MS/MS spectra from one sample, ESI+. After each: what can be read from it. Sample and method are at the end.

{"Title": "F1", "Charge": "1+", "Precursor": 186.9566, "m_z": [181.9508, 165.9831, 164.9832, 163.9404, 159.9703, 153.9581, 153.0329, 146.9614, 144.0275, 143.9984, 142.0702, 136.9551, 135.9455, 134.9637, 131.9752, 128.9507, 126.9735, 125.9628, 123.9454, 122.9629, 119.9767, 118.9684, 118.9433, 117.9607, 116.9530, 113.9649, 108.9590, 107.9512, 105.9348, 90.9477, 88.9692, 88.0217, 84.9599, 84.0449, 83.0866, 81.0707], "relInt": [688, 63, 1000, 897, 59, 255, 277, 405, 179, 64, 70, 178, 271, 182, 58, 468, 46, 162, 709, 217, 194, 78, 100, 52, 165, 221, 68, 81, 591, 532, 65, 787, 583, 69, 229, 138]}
Likely inorganic or metal-containing ion. Confidence 0.80. Retention time: 1.0 min.

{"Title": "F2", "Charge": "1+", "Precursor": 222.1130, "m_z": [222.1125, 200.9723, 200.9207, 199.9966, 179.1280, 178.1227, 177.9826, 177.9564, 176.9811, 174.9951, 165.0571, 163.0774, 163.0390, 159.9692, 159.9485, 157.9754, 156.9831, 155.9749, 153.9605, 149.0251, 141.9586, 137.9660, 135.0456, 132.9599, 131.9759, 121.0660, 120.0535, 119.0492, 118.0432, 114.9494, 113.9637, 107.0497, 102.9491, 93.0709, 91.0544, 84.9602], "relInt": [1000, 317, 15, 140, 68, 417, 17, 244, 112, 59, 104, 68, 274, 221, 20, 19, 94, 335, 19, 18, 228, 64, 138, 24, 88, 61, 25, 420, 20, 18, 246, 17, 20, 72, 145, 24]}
The ion is C12H16NO3+. Retention time: 1.0 min.

{"Title": "F3", "Charge": "1+", "Precursor": 194.1179, "m_z": [194.1176, 178.0499, 172.9777, 172.9527, 170.9730, 150.0551, 149.9615, 141.9706, 140.0703, 136.0476, 135.0441, 131.9746, 113.9637, 109.9589, 107.0491, 93.0699, 89.0600], "relInt": [1000, 88, 13, 21, 25, 61, 15, 18, 11, 49, 533, 17, 35, 14, 41, 12, 20], "annotation": ["C11H16NO2+ (precursor)", "", "", "", "", "C8H8NO2+", "", "", "", "", "C8H7O2+", "", "", "", "C7H7O+", "", ""]}
Likely formula C11H15NO2 ([M+H]+, ion C11H16NO2+). Confidence 0.72. Retention time: 1.0 min.

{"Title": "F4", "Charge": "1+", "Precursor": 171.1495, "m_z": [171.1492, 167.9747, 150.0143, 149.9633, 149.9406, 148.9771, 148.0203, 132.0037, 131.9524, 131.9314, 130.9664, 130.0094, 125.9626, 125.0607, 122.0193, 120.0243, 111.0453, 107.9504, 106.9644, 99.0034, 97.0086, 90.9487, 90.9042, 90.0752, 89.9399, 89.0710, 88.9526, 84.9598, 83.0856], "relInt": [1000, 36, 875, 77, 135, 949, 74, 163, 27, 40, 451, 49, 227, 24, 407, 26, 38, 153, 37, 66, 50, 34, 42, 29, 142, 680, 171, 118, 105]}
Ion formula probably C9H19N2O+. A better scan would help confirm this. Some main peaks are unassigned, so the spectrum may be mixed. Retention time: 1.0 min.

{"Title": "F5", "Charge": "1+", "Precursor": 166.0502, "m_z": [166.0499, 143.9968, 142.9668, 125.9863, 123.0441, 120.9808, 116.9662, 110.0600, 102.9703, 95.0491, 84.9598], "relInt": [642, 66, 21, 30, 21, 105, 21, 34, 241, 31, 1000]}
Reads as calcium adduct ion (CaC2H12N3O3+). Confidence 0.59. Retention time: 1.0 min.

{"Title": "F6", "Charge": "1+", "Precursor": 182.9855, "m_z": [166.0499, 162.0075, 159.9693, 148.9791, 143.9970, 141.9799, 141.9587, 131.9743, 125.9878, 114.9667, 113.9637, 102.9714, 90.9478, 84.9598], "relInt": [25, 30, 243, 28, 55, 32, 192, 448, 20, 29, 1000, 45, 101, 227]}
Likely inorganic or metal-containing ion. Confidence 0.80. Retention time: 1.0 min.

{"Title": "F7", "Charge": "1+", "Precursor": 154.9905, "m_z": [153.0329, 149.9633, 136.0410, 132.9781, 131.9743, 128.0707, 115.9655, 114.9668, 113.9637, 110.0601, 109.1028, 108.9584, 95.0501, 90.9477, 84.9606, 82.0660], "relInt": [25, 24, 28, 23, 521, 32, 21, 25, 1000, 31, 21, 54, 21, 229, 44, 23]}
Likely inorganic or metal-containing ion. Confidence 0.80. Retention time: 0.9 min.

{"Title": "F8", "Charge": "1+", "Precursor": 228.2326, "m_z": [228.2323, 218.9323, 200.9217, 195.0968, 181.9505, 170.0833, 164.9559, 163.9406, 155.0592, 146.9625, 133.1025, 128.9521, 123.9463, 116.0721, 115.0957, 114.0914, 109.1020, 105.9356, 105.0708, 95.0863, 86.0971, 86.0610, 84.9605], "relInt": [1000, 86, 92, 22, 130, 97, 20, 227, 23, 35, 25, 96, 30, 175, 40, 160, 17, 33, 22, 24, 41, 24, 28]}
Likely inorganic or metal-containing ion. A better scan would help confirm this. Confidence 0.78. Retention time: 1.0 min.

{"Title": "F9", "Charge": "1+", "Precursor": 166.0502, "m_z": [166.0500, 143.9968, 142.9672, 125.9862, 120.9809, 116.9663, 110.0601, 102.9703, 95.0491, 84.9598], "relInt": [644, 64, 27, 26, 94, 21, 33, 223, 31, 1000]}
Reads as calcium adduct ion (CaC2H12N3O3+). Confidence 0.59. Retention time: 0.9 min.

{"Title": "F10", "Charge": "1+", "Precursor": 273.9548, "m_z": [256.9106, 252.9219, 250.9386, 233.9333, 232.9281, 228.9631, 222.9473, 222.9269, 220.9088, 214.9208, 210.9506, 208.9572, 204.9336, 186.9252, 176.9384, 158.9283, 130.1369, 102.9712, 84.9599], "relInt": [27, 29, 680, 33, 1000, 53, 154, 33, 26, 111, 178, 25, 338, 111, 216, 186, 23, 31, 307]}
Likely inorganic or metal-containing ion. Confidence 0.80. Retention time: 1.0 min.

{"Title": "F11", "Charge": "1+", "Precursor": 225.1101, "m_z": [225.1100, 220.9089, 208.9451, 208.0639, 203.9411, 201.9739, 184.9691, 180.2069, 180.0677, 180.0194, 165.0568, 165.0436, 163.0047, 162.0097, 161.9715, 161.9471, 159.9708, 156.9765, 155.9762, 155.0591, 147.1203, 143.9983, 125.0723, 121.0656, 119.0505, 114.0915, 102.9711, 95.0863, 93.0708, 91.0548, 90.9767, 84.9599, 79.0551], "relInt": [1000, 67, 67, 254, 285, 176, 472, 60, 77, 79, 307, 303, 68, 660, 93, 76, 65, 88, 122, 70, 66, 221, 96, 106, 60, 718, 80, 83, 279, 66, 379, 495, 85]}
Ion formula probably C10H18NaO4+. A better scan would help confirm this. Some main peaks are unassigned, so the spectrum may be mixed. Retention time: 1.0 min.

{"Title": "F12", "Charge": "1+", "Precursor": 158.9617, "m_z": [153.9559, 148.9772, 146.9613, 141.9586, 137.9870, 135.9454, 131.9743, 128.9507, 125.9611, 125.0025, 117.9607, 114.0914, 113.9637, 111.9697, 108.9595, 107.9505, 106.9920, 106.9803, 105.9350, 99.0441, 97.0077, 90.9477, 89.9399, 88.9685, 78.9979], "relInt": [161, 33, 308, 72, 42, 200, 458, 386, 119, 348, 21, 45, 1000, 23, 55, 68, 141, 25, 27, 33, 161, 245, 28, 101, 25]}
Likely inorganic or metal-containing ion. Confidence 0.80. Retention time: 1.0 min.

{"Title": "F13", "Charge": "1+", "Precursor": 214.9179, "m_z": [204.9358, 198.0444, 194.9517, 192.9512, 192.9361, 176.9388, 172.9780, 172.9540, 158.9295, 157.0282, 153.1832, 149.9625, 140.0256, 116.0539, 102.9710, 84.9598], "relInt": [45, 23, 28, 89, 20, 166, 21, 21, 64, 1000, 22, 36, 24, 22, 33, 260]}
Likely inorganic or metal-containing ion. Confidence 0.80. Retention time: 1.0 min.

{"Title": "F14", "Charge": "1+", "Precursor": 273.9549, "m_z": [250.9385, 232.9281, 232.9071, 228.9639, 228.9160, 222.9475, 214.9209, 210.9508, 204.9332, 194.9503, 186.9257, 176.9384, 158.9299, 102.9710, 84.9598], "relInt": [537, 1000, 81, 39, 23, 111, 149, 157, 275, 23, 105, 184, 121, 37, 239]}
Likely inorganic or metal-containing ion. Confidence 0.80. Retention time: 0.9 min.

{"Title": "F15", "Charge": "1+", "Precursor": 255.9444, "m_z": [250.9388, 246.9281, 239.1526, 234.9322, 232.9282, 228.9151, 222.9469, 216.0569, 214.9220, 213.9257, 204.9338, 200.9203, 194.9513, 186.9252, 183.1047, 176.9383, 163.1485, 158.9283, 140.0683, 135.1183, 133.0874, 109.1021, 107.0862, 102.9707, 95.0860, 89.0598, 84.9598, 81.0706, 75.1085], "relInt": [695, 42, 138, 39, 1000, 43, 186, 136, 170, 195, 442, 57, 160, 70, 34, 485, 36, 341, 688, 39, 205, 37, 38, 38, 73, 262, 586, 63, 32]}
Likely inorganic or metal-containing ion. Confidence 0.80. Retention time: 1.0 min.

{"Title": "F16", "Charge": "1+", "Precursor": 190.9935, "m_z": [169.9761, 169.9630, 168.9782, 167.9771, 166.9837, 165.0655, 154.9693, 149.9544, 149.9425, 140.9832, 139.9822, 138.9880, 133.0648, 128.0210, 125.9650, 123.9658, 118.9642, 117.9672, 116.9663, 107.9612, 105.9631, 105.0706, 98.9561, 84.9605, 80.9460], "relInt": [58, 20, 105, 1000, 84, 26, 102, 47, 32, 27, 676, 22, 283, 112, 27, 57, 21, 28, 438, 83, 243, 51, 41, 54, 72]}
Likely inorganic or metal-containing ion. Confidence 0.80. Retention time: 1.0 min.

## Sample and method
Sample origin: Zea mays
MS platform: Q-Exactive
Study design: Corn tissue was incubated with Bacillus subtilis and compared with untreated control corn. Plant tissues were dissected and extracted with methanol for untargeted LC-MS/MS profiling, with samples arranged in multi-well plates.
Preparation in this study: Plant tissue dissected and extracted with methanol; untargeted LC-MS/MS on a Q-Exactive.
Treatment: untreated control
Extract: methanol
Material: corn plant tissue
Title: Corn-Bacillus Interaction V
Repository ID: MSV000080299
